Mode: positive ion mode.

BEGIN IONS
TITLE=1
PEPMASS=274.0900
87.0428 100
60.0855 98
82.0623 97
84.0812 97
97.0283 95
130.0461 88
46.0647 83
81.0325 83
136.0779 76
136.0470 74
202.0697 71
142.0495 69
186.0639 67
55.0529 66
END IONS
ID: Tentative composition C11H16NO7+. This scan alone may not settle the call. RT = 2.5 min Collision energy 20.

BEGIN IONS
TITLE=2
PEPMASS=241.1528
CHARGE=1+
241.1530 100 precursor
58.0649 45 C3H8N+
42.0340 7 C2H4N+
70.0655 6 C4H8N+
196.0945 5 C10H14NO3+
128.1066 4 C7H14NO+
84.0792 3 C5H10N+
43.0410 3
41.0391 3 C3H5+
53.0384 3 C4H5+
178.0970 2
44.0496 2 C2H6N+
59.0671 2
71.0487 2
END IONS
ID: Tentative composition C12H21N2O3+. RT = 2.5 min Collision energy 20.

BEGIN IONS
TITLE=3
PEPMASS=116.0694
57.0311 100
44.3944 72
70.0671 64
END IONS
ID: Composition C5H10NO2+; not identified further. This scan alone may not settle the call. Much of the strong signal is not assigned to this ion. RT = 2.5 min Collision energy 20.

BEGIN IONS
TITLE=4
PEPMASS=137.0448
53.0138 100 C2HN2+
44.1444 17
62.9316 17
END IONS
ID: [M+H]+ of C5H4N4O; best candidate, uncertain: Hypoxanthine, Oc1ncnc2nc[nH]c12. Likely class: Imidazopyrimidines. This scan alone may not settle the call. RT = 2.5 min Collision energy 20.
Possible structures for C5H4N4O [M+H]+ (probability): Hypoxanthine, Oc1ncnc2nc[nH]c12, p=0.66; Allopurinol, Oc1ncnc2n[nH]cc12, p=0.06; something else, p=0.28

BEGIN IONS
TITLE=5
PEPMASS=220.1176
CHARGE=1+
220.1175 100 precursor
46.0647 39 C2H8N+
70.0650 37 C4H8N+
148.0598 23 C6H6N5+
119.0340 15 C5H3N4+
202.1158 13
71.0600 10 C3H7N2+
136.0592 9
43.0546 9 C3H7+
71.0483 8 C4H7O+
41.0371 7
71.0691 7
176.0926 5 C8H10N5+
57.0438 4 C2H5N2+
END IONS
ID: Tentative composition C10H14N5O+. The call may need more than this one scan. RT = 2.5 min Collision energy 20.
Possible structures for C10H13N5O [M+H]+ (probability): Zeatin, CC(=CCNc1nc[nH]c2ncnc1-2)CO, p=0.15; something else, p=0.85

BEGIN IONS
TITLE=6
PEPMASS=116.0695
44.0131 100 CH2NO+
70.0639 100 C4H8N+
55.4105 19
END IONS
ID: Tentative composition C5H10NO2+. This scan alone may not settle the call. RT = 2.5 min Collision energy 20.

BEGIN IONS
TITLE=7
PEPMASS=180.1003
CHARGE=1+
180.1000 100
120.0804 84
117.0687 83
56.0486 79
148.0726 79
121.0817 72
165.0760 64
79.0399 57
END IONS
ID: Likely formula C10H13NO2 ([M+H]+, ion C10H14NO2+). RT = 2.5 min Collision energy 20.

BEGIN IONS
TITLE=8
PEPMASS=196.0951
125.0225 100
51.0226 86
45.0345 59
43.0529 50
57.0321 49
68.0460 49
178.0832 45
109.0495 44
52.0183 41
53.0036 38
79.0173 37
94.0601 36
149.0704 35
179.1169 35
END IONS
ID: Tentative composition C10H14NO3+. RT = 2.5 min Collision energy 20.

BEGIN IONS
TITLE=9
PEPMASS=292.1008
74.0228 100 C2H4NO2+
55.9337 94
70.0279 64 C3H4NO+
43.0177 59 C2H3O+
46.0286 52 CH4NO+
194.1163 46
42.0338 46 C2H4N+
88.0393 43 C3H6NO2+
68.0488 34 C4H6N+
65.0384 34 C5H5+
83.0853 28 C6H11+
135.0018 26
86.0582 24
98.0591 23 C5H8NO+
END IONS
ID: Tentative composition C11H18NO8+. This scan alone may not settle the call. RT = 2.6 min Collision energy 20.

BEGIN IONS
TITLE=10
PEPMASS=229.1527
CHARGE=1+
229.1529 100 precursor
142.0853 46 C7H12NO2+
70.0648 30 C4H8N+
60.0802 26 C3H10N+
58.0650 17 C3H8N+
124.0742 3 C7H10NO+
127.0858 3 C6H11N2O+
59.0723 3
184.1064 3
114.0542 3 C5H8NO2+
129.1008 2 C6H13N2O+
170.0804 2 C8H12NO3+
114.0892 2
126.1014 2
END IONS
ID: [M]+ of C11H21N2O3; best candidate, uncertain: Tmap, CC(C(=O)N1CCCC1C(=O)[O-])[N+](C)(C)C. Likely class: Carboxylic acids and derivatives. RT = 2.6 min Collision energy 20.
Possible structures for C11H20N2O3 [M]+ (probability): Tmap, CC(C(=O)N1CCCC1C(=O)[O-])[N+](C)(C)C, p=0.68; something else, p=0.32

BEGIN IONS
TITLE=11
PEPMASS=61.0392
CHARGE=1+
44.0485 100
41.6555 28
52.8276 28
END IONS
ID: Composition CH5N2O+; not identified further. This scan alone may not settle the call. Much of the strong signal is not assigned to this ion. RT = 2.6 min Collision energy 20.

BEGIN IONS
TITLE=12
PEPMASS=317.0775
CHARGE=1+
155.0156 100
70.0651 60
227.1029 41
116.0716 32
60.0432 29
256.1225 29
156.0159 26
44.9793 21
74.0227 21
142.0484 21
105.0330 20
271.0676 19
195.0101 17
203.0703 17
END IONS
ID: Fragments with one fitting formula: 142.0484 C6H8NO3+, 74.0227 C2H4NO2+, 70.0651 C4H8N+. Often a marker: 70.0651 (proline immonium); isomers are possible. No formula scored well. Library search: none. RT = 2.6 min Collision energy 20.

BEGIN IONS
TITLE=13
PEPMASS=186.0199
58.9943 100 C2H3S+
59.0618 39
70.6177 14
51.3845 9
60.9009 9
167.4190 9
END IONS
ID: Tentative composition C7H8NO3S+. Possibly formed in the source. RT = 2.6 min Collision energy 20.

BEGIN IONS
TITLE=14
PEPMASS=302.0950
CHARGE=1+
153.0276 100 C6H5N2O3+
125.0319 64
55.0173 53 C3H3O+
126.0540 43 C6H8NO2+
54.0338 42 C3H4N+
70.0653 25 C4H8N+
170.0572 25
56.0491 21 C3H6N+
126.0344 18
57.0712 18
127.0393 18
82.0630 17
122.0558 17
124.0796 15
END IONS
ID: Tentative composition C11H16N3O7+. RT = 2.6 min Collision energy 20.
Possible structures for C11H15N3O7 [M+H]+ (probability): 5-Carbamoylmethyl uridine, NC(=O)Cc1cn(C2OC(CO)C(O)C2O)c(=O)[nH]c1=O, p=0.29; Nc1nc(=O)n(C2OC(CO)C(O)C2O)cc1C(=O)CO, p=0.09; something else, p=0.62

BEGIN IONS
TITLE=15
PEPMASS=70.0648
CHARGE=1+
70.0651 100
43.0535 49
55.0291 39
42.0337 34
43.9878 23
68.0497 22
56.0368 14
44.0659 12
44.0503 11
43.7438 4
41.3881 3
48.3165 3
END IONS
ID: Composition C4H8N+; not identified further. This scan alone may not settle the call. RT = 2.6 min Collision energy 20.

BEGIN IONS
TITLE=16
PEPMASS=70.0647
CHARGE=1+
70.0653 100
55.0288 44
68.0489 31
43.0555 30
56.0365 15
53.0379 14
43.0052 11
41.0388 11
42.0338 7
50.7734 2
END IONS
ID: Composition C4H8N+; not identified further. This scan alone may not settle the call. RT = 2.6 min Collision energy 20.

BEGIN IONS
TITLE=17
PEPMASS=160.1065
55.0548 100 C4H7+
86.0967 79 C5H12N+
57.0355 56
71.0673 52
82.0641 46 C5H8N+
60.0553 45
70.0640 42 C4H8N+
43.0289 37
101.0592 36 C5H9O2+
107.0581 36
59.0519 30
END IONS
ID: Likely formula C6H13N3O2 ([M+H]+, ion C6H14N3O2+). This scan alone may not settle the call. RT = 2.6 min Collision energy 20.
Possible structures for C6H13N3O2 [M+H]+ (probability): delta-guanidinovaleric acid, N=C(N)NCCCCC(=O)O, p=0.26; something else, p=0.74

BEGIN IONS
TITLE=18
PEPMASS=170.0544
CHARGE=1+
55.0177 100 C3H3O+
70.0652 50 C4H8N+
43.0268 33
56.0486 29 C3H6N+
42.0337 29 C2H4N+
84.0793 20
68.0490 19 C4H6N+
84.0540 19
END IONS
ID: Tentative composition C6H8N3O3+. RT = 2.7 min Collision energy 20.

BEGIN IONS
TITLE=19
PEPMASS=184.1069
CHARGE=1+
70.0652 100 C4H8N+
41.0388 17 C3H5+
157.0619 16
43.0540 15 C3H7+
55.0181 14 C3H3O+
42.0419 11
149.0706 11 C8H9N2O+
110.0741 11
58.9940 10
53.0389 7 C4H5+
82.0670 3
140.0205 3
177.2057 3
END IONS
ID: Composition C8H14N3O2+; not identified further. This scan alone may not settle the call. RT = 2.7 min Collision energy 20.

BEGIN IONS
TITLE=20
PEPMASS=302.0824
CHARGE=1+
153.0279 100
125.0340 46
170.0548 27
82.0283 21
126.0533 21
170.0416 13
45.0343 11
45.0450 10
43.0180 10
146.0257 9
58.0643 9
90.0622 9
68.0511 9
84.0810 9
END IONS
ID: Precursor loses C5H8O4 to 170.0416, C6H8O6 to 126.0533. Fragments with one fitting formula: 153.0279 C6H5N2O3+, 82.0283 C4H4NO+, 58.0643 C3H8N+, 43.0180 C2H3O+. No formula scored well. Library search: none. RT = 2.7 min Collision energy 20.

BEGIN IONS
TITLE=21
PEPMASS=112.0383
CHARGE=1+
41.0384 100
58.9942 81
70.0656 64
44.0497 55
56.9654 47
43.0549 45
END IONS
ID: Composition C5H6NO2+; not identified further. Much of the strong signal is not assigned to this ion. RT = 2.7 min Collision energy 20.

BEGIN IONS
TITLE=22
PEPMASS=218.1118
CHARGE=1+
70.0649 100 C4H8N+
43.0173 32 C2H3O+
159.0749 27 C6H11N2O3+
148.0605 26
202.1177 24
41.0382 24 C3H5+
119.0340 22 C4H7O4+
46.0648 18 C2H8N+
42.0329 16 C2H4N+
71.0598 13 C3H7N2+
72.0809 12 C4H10N+
114.0537 11 C5H8NO2+
71.0484 9 C4H7O+
202.1415 8
END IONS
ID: Likely Acetylcitrulline, CC(=O)NC(CCCNC(N)=O)C(=O)O (C8H15N3O4, [M+H]+). Likely class: Carboxylic acids and derivatives. RT = 2.7 min Collision energy 20.
Possible structures for C8H15N3O4 [M+H]+ (probability): Acetylcitrulline, CC(=O)NC(CCCNC(N)=O)C(=O)O, p=0.71; something else, p=0.29

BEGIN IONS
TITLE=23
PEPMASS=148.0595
42.0334 100 C2H4N+
119.0333 50 C4H7O4+
65.0120 48
119.8996 10
122.9948 10
END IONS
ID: Tentative composition C5H10NO4+. Possibly formed in the source. RT = 2.7 min Collision energy 20.

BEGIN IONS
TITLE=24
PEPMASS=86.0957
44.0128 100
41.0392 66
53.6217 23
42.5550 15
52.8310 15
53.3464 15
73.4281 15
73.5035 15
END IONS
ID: Tentative composition C5H12N+. This scan alone may not settle the call. Much of the strong signal is not assigned to this ion. RT = 2.7 min Collision energy 20.

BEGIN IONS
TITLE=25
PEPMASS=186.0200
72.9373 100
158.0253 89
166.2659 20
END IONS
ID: Tentative composition C7H8NO3S+. Possibly formed in the source. Much of the strong signal is not assigned to this ion. RT = 2.7 min Collision energy 20.

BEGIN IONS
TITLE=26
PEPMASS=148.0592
53.0381 100 C4H5+
60.6798 39
43.8166 35
76.4017 18
END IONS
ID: Tentative composition C5H10NO4+. Possibly formed in the source. RT = 2.7 min Collision energy 20.

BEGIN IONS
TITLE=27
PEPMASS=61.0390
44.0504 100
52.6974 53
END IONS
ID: Composition CH5N2O+; not identified further. This scan alone may not settle the call. Much of the strong signal is not assigned to this ion. RT = 2.8 min Collision energy 20.

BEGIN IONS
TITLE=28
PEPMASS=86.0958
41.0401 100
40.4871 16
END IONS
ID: Composition C5H12N+; not identified further. This scan alone may not settle the call. RT = 2.8 min Collision energy 20.

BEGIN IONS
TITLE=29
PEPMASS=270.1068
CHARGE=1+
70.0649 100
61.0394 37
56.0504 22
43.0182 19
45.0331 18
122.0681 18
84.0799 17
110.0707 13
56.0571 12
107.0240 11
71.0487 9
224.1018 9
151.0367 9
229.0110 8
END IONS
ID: Fragments with one fitting formula: 110.0707 C5H8N3+, 84.0799 C5H10N+, 71.0487 C4H7O+, 70.0649 C4H8N+, 45.0331 C2H5O+. Often a marker: 84.0799 (lysine or pipecolate immonium), 70.0649 (proline immonium); isomers are possible. Formula candidates: C11H16N3O5+ 0.24. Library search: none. RT = 2.8 min Collision energy 20.

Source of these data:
Species: Homo sapiens
MS platform: Bruker TIMS tof MS
Sample metadata: material: urine; extract: FASP residue (concentrate); chromatography: Reversed phase; Bruker Intensity Solo 1.8 C18-2 (2.1 × 100 mm 1.8 μm 90 Å)
Title: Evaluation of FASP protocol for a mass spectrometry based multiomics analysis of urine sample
